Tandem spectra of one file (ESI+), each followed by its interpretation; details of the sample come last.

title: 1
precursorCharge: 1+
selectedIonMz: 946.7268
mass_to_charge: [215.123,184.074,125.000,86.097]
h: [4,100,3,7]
Ion C56H101NO8P+, likely [M+H]+ of C56H100NO8P; structure open. tR 740 s.
Annotated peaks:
- 184.074 = C5H15NO4P+
- 86.097 = C5H12N+

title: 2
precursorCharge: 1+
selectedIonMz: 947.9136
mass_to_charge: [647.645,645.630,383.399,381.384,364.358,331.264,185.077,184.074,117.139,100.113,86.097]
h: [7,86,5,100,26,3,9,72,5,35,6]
Low-mass fragments fit 117.139 C6H17N2+, 100.113 C6H14N+, 86.097 C5H12N+. tR 745 s.

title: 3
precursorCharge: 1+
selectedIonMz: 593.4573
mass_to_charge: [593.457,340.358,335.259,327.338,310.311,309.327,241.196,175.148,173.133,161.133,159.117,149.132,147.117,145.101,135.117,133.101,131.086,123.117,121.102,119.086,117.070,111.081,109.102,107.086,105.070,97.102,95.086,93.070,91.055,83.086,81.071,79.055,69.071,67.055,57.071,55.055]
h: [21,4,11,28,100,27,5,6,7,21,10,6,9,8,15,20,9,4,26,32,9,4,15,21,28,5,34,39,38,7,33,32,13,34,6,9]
Composition C39H61O4+; not identified further. tR 752 s.
Annotated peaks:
- 593.457 = C39H61O4+ precursor
- 335.259 = C21H35O3+
- 241.196 = C18H25+
- 175.148 = C13H19+
- 173.133 = C13H17+
- 161.133 = C12H17+
- 159.117 = C12H15+
- 149.132 = C11H17+
- 147.117 = C11H15+
- 145.101 = C11H13+
- 135.117 = C10H15+
- 133.101 = C10H13+
- 131.086 = C10H11+
- 121.102 = C9H13+
- 119.086 = C9H11+
- 117.070 = C9H9+
- 111.081 = C7H11O+
- 109.102 = C8H13+
- 107.086 = C8H11+
- 105.070 = C8H9+
- 97.102 = C7H13+
- 95.086 = C7H11+
- 93.070 = C7H9+
- 91.055 = C7H7+
- 83.086 = C6H11+
- 81.071 = C6H9+
- 79.055 = C6H7+
- 69.071 = C5H9+
- 67.055 = C5H7+
- 57.071 = C4H9+
- 55.055 = C4H7+

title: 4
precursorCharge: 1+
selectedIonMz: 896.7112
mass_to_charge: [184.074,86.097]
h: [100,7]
Probably PC 44:3, C52H98NO8P, as [M+H]+. tR 753 s.
Annotated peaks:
- 184.074 = C5H15NO4P+
- 86.097 = C5H12N+

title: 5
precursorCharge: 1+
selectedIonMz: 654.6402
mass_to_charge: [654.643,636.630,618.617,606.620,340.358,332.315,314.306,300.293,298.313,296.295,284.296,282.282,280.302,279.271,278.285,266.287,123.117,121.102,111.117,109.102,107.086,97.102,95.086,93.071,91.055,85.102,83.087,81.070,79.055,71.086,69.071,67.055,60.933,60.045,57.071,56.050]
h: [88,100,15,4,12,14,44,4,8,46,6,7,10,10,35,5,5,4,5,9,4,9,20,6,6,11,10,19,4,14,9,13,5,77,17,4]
Ion C41H84NO4+, likely [M+H]+ of C41H83NO4; structure open. Class: Sphingolipids. tR 756 s.
Annotated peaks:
- 654.643 = C41H84NO4+ precursor
- 636.630 = C41H82NO3+ loss of H2O
- 606.620 = C40H80NO2+ loss of CH4O2
- 340.358 = C22H46NO+
- 314.306 = C19H40NO2+
- 298.313 = C19H40NO+
- 296.295 = C19H38NO+
- 284.296 = C18H38NO+
- 280.302 = C19H38N+
- 279.271 = C19H35O+
- 278.285 = C19H36N+
- 123.117 = C9H15+
- 111.117 = C8H15+
- 109.102 = C8H13+
- 97.102 = C7H13+
- 95.086 = C7H11+
- 93.071 = C7H9+
- 91.055 = C7H7+
- 85.102 = C6H13+
- 83.087 = C6H11+
- 81.070 = C6H9+
- 79.055 = C6H7+
- 71.086 = C5H11+
- 69.071 = C5H9+
- 67.055 = C5H7+
- 60.045 = C2H6NO+
- 57.071 = C4H9+

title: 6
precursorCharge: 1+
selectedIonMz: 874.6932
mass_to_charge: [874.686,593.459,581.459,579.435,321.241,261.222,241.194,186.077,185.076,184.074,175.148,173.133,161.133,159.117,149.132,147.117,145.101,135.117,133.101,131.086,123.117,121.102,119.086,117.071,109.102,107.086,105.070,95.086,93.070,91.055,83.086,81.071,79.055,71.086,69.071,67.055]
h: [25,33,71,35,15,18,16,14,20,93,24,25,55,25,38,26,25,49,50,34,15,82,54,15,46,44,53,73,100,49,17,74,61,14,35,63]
Low-mass fragments fit 173.133 C13H17+, 161.133 C12H17+, 159.117 C12H15+, 149.132 C11H17+, 147.117 C11H15+, 145.101 C11H13+, 135.117 C10H15+, 133.101 C10H13+, 131.086 C10H11+, 123.117 C9H15+, 121.102 C9H13+, 119.086 C9H11+, 117.071 C9H9+, 109.102 C8H13+, 107.086 C8H11+, 105.070 C8H9+, 95.086 C7H11+, 93.070 C7H9+, 91.055 C7H7+, 83.086 C6H11+, 81.071 C6H9+, 79.055 C6H7+, 71.086 C5H11+, 69.071 C5H9+, 67.055 C5H7+. Often a marker: 91.055 (benzyl or tropylium); isomers are possible. tR 757 s.

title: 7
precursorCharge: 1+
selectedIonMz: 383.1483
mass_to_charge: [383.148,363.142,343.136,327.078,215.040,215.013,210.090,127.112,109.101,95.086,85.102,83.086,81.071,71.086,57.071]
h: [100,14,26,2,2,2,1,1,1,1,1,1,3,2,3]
Losses from the precursor: HF to 363.142. Low-mass fragments fit 95.086 C7H11+, 81.071 C6H9+, 71.086 C5H11+, 57.071 C4H9+. tR 759 s.

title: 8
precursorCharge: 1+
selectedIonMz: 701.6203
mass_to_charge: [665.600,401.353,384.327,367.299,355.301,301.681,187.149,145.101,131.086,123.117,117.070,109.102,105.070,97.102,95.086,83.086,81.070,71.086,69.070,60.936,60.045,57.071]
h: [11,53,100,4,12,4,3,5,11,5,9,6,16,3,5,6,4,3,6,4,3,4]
Best ion formula, uncertain: C44H81N2O4+. Class: Fatty Acyls. tR 760 s.
Ranked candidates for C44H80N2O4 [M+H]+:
- 0.32 CCCCCCC(O)CCCCCCCCCCC(=O)NCc1cccc(CNC(=O)CCCCCCCCCCC(O)CCCCCC)c1
- 0.68 not listed
Annotated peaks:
- 665.600 = C44H77N2O2+ loss of 2 H2O
- 401.353 = C26H45N2O+
- 384.327 = C26H42NO+
- 355.301 = C25H39O+
- 145.101 = C11H13+
- 131.086 = C10H11+
- 123.117 = C9H15+
- 117.070 = C9H9+
- 109.102 = C8H13+
- 105.070 = C8H9+
- 95.086 = C7H11+
- 83.086 = C6H11+
- 69.070 = C5H9+
- 57.071 = C4H9+

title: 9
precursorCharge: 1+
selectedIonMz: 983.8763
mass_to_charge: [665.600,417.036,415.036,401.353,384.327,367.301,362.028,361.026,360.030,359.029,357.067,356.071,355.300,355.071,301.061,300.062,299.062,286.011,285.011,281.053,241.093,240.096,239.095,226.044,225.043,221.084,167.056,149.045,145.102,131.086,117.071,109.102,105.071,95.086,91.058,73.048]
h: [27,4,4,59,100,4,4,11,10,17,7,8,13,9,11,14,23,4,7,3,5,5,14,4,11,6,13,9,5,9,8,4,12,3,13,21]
Low-mass fragments fit 145.102 C11H13+, 131.086 C10H11+, 117.071 C9H9+, 105.071 C8H9+. tR 760 s.

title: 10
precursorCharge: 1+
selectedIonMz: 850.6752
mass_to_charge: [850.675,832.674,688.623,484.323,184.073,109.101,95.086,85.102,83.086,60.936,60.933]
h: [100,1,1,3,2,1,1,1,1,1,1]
Losses from the precursor: C6H10O5 to 688.623. Low-mass fragments fit 109.101 C8H13+, 95.086 C7H11+, 85.102 C6H13+, 83.086 C6H11+. tR 763 s.

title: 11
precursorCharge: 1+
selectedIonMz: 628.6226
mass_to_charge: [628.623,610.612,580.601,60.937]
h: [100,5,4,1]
Reads as inorganic or metal-containing ion. tR 765 s.

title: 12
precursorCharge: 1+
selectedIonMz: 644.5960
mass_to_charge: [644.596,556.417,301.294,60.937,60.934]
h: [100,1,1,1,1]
Composition C40H79NNaO3+; not identified further. Another ion of the same compound would help confirm this. tR 765 s.

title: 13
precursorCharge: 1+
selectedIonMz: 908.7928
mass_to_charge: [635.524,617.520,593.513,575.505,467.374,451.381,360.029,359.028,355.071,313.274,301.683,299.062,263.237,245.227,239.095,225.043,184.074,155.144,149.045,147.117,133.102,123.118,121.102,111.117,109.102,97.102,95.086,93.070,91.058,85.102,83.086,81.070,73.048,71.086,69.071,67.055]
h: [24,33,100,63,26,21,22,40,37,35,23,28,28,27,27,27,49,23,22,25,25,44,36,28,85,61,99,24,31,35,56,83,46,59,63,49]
Low-mass fragments fit 147.117 C11H15+, 133.102 C10H13+, 123.118 C9H15+, 121.102 C9H13+, 111.117 C8H15+, 109.102 C8H13+, 97.102 C7H13+, 95.086 C7H11+, 93.070 C7H9+, 85.102 C6H13+, 83.086 C6H11+, 81.070 C6H9+, 71.086 C5H11+, 69.071 C5H9+, 67.055 C5H7+. tR 767 s.

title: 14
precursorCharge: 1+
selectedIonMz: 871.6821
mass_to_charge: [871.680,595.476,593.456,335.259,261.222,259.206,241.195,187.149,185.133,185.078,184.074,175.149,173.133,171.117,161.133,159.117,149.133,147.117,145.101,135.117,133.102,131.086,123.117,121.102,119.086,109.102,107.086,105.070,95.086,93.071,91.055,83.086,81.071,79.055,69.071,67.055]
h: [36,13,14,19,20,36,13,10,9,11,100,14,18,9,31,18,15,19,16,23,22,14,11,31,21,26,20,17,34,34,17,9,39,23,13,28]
Low-mass fragments fit 173.133 C13H17+, 171.117 C13H15+, 161.133 C12H17+, 159.117 C12H15+, 149.133 C11H17+, 147.117 C11H15+, 145.101 C11H13+, 135.117 C10H15+, 133.102 C10H13+, 131.086 C10H11+, 123.117 C9H15+, 121.102 C9H13+, 119.086 C9H11+, 109.102 C8H13+, 107.086 C8H11+, 105.070 C8H9+, 95.086 C7H11+, 93.071 C7H9+, 91.055 C7H7+, 83.086 C6H11+, 81.071 C6H9+, 79.055 C6H7+, 69.071 C5H9+, 67.055 C5H7+. Often a marker: 91.055 (benzyl or tropylium); isomers are possible. tR 769 s.

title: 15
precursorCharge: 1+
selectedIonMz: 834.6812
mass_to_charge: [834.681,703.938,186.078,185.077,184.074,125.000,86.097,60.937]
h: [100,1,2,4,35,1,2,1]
Probably PC 39:0, C47H94NO8P, as [M+H]+. What was isolated is the M+2 isotope of that ion. tR 771 s.

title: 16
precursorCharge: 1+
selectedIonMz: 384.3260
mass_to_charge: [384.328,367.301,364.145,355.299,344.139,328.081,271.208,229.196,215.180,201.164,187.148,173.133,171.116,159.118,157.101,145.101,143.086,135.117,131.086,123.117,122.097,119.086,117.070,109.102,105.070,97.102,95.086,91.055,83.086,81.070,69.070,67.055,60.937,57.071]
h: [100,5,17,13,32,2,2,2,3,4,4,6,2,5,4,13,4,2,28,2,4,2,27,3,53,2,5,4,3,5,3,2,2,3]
Best ion formula, uncertain: C26H42NO+. tR 783 s.
Annotated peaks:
- 384.328 = C26H42NO+ precursor
- 367.301 = C26H39O+ loss of NH3
- 355.299 = C25H39O+ loss of CH3N
- 215.180 = C16H23+ loss of C10H19NO
- 201.164 = C15H21+ loss of C11H21NO
- 187.148 = C14H19+ loss of C12H23NO
- 173.133 = C13H17+
- 159.118 = C12H15+
- 157.101 = C12H13+
- 145.101 = C11H13+
- 143.086 = C11H11+
- 131.086 = C10H11+
- 122.097 = C8H12N+
- 119.086 = C9H11+
- 117.070 = C9H9+
- 109.102 = C8H13+
- 105.070 = C8H9+
- 95.086 = C7H11+
- 91.055 = C7H7+
- 83.086 = C6H11+
- 81.070 = C6H9+
- 69.070 = C5H9+
- 57.071 = C4H9+

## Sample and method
Source: Danio rerio
Acquired on: Thermo Q Exactive HF-X Orbitrap
Study design: Lipidomics of skeletal muscle from zebrafish lacking Tango2, a gene mutated in human episodic rhabdomyolysis, compared with wild-type siblings. The study asks how Tango2 deficiency alters glycerolipid composition at the basal state.
Sample metadata: genotype: tango2 mutant; material: muscle; method: reversed phase C18, positive/negative switching, lipidomics; time: 4 weeks; chromatography: Reversed phase; ACQUITY UPLC BEH C18 (100 x 2.1mm,1.7um)
Title: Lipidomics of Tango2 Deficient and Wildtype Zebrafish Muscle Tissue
